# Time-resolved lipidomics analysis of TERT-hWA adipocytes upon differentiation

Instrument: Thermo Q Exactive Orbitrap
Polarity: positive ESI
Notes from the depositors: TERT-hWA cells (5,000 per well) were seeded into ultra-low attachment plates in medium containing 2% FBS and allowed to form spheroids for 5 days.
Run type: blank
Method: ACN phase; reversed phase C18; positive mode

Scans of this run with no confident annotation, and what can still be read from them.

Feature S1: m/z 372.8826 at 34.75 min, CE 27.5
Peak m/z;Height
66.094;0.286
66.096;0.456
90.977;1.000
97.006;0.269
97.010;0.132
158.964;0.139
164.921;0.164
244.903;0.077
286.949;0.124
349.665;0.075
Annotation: Reads as inorganic or metal-containing ion. (p = 0.65)

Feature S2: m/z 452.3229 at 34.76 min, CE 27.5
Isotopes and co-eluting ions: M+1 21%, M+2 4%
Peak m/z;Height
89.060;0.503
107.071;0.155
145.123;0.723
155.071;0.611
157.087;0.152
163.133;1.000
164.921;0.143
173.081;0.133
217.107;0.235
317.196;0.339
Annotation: Tentatively Bis[2-(2-butoxyethoxy)ethyl] hexandioate, CCCCOCCOCCOC(=O)CCCCC(=O)OCCOCCOCCCC (C22H42O8, [M+NH4]+). (p = 0.69).
Chance of each structure for C22H42O8 [M+NH4]+: Bis[2-(2-butoxyethoxy)ethyl] hexandioate, CCCCOCCOCCOC(=O)CCCCC(=O)OCCOCCOCCCC, p=0.69; something else, p=0.31
Annotated peaks: 89.060: C4H9O2+; 107.071: C4H11O3+; 145.123: C8H17O2+; 155.071: C8H11O3+; 157.087: C8H13O3+; 163.133: C8H19O3+; 173.081: C8H13O4+; 217.107: C10H17O5+

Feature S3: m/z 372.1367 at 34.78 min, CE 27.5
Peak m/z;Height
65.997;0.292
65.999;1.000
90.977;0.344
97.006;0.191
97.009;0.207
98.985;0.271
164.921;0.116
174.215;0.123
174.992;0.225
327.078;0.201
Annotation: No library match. Formula: undetermined. The spectrum may be mixed.
